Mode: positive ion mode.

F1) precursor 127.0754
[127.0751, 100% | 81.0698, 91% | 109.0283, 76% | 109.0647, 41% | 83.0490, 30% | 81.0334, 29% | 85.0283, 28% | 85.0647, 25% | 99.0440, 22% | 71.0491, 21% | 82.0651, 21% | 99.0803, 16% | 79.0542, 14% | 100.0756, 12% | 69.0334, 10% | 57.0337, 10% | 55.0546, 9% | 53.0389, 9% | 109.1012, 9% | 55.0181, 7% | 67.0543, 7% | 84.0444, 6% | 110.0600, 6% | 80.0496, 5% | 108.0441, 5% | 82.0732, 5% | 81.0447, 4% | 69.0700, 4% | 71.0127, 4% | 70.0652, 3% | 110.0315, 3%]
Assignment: Ion C7H11O2+, likely [M+H]+ of C7H10O2; structure open. Estimated probability 0.76. Observed at 129 s.
Peaks:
  53.0389 C4H5+
  55.0181 C3H3O+
  55.0546 C4H7+
  57.0337 C3H5O+
  67.0543 C5H7+
  69.0334 C4H5O+
  69.0700 C5H9+
  71.0491 C4H7O+
  79.0542 C6H7+
  81.0334 C5H5O+
  81.0698 C6H9+
  83.0490 C5H7O+
  85.0283 C4H5O2+
  85.0647 C5H9O+
  99.0440 C5H7O2+
  99.0803 C6H11O+
  109.0647 C7H9O+
  127.0751 C7H11O2+ precursor
Possible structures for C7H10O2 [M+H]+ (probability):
  2-(Ethoxymethyl)furan, CCOCc1ccco1 0.34
  5-methylhex-4-ene-2,3-dione, CC(=O)C(=O)C=C(C)C 0.11
  5-methyl-3-oxohex-4-enal, CC(C)=CC(=O)CC=O 0.03
  something else 0.52

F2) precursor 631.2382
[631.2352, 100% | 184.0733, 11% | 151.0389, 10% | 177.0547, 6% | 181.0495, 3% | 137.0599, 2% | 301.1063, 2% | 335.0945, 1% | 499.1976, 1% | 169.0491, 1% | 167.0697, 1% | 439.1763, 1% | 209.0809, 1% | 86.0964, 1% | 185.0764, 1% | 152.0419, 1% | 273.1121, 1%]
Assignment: Neutral losses: C5H8O4 to 499.1976. Low-mass fragments fit 137.0599 C8H9O2+, 86.0964 C5H12N+. Observed at 217 s.

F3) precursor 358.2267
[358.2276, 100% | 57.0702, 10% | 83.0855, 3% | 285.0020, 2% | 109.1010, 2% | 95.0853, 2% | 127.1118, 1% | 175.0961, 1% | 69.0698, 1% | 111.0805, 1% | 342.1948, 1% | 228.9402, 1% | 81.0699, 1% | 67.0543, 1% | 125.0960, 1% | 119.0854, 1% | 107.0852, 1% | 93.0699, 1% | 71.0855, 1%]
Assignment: Low-mass fragments fit 127.1118 C8H15O+, 119.0854 C9H11+, 111.0805 C7H11O+, 109.1010 C8H13+, 107.0852 C8H11+, 95.0853 C7H11+, 93.0699 C7H9+, 83.0855 C6H11+, 81.0699 C6H9+, 71.0855 C5H11+, 69.0698 C5H9+, 67.0543 C5H7+, 57.0702 C4H9+. Observed at 494 s.

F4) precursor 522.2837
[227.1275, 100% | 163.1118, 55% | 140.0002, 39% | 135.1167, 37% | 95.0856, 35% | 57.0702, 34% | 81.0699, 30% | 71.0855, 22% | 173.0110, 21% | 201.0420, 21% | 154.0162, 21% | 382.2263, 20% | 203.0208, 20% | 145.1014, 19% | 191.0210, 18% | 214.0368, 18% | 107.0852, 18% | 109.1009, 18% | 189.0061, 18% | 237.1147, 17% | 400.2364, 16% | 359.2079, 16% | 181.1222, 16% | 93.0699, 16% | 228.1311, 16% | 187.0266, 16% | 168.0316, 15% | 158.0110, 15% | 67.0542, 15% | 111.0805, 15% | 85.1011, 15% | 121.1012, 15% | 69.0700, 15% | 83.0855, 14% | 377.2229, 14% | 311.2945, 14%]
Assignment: Low-mass fragments fit 163.1118 C11H15O+, 145.1014 C11H13+, 135.1167 C10H15+, 111.0805 C7H11O+, 109.1009 C8H13+, 107.0852 C8H11+, 95.0856 C7H11+, 93.0699 C7H9+, 85.1011 C6H13+, 83.0855 C6H11+, 81.0699 C6H9+, 71.0855 C5H11+, 69.0700 C5H9+, 67.0542 C5H7+, 57.0702 C4H9+. Observed at 539 s.

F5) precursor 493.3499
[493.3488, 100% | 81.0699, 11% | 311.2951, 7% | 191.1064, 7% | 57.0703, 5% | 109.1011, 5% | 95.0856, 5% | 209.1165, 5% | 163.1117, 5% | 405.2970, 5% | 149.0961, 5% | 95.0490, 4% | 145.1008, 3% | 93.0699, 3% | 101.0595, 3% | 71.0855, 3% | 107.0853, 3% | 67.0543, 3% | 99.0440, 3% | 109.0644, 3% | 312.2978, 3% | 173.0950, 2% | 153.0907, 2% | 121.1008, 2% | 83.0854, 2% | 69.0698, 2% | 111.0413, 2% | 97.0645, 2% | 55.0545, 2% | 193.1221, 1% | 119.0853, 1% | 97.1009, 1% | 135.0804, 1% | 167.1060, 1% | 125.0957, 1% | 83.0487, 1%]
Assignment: Ion formula probably C27H50NaO6+. Observed at 541 s.
Peaks:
  55.0545 C4H7+
  57.0703 C4H9+
  67.0543 C5H7+
  69.0698 C5H9+
  71.0855 C5H11+
  81.0699 C6H9+
  83.0487 C5H7O+
  83.0854 C6H11+
  93.0699 C7H9+
  95.0490 C6H7O+
  95.0856 C7H11+
  97.0645 C6H9O+
  97.1009 C7H13+
  99.0440 C5H7O2+
  101.0595 C5H9O2+
  107.0853 C8H11+
  109.0644 C7H9O+
  109.1011 C8H13+
  111.0413 C4H8NaO2+
  119.0853 C9H11+
  135.0804 C9H11O+
  145.1008 C11H13+
  149.0961 C10H13O+
  153.0907 C9H13O2+
  163.1117 C11H15O+
  167.1060 C10H15O2+
  191.1064 C12H15O2+
  193.1221 C12H17O2+
  209.1165 C12H17O3+
  311.2951 C20H39O2+
  405.2970 C23H42NaO4+
  493.3488 C27H50NaO6+ precursor

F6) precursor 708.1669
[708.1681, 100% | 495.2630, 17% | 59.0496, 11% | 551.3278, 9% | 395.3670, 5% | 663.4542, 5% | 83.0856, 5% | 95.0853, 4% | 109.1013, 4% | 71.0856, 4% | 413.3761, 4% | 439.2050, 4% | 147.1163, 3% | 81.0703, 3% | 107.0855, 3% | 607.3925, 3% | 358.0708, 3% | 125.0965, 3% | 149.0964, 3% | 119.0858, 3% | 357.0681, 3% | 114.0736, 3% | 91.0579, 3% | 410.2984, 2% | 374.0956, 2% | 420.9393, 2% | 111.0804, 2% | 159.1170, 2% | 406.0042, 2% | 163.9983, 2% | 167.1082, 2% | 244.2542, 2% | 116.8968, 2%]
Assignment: Low-mass fragments fit 159.1170 C12H15+, 149.0964 C10H13O+, 147.1163 C11H15+, 119.0858 C9H11+, 111.0804 C7H11O+, 109.1013 C8H13+, 107.0855 C8H11+, 95.0853 C7H11+, 83.0856 C6H11+, 81.0703 C6H9+, 71.0856 C5H11+, 59.0496 C3H7O+. Observed at 573 s.

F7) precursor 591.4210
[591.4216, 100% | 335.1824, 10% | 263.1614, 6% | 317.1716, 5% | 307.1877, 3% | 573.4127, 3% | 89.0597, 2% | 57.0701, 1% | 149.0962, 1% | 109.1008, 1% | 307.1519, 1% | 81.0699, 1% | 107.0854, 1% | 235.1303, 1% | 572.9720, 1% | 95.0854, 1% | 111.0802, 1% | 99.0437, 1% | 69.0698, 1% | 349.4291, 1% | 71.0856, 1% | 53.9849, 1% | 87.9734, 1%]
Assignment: Low-mass fragments fit 149.0962 C10H13O+, 111.0802 C7H11O+, 109.1008 C8H13+, 107.0854 C8H11+, 99.0437 C5H7O2+, 95.0854 C7H11+, 89.0597 C4H9O2+, 81.0699 C6H9+, 71.0856 C5H11+, 69.0698 C5H9+, 57.0701 C4H9+. Candidate ion formulas, none certain: C33H60NaO7+ (93% of fragment height). Observed at 574 s.

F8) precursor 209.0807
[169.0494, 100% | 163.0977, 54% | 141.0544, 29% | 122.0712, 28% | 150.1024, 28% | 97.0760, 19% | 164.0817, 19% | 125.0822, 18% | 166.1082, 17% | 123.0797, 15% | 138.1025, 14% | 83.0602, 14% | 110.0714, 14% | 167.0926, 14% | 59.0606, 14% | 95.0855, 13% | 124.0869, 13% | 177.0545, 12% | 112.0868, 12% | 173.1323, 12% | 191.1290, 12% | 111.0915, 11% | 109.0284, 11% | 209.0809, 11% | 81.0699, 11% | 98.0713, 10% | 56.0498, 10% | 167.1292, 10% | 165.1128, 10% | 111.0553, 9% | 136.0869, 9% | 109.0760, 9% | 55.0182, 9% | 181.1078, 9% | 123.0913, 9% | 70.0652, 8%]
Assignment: Ion formula probably C11H13O4+. Observed at 679 s.

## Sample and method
Acquired on: Q Exactive
Method: C18 positive ESI Q Exactive Plus
Run type: blank
Data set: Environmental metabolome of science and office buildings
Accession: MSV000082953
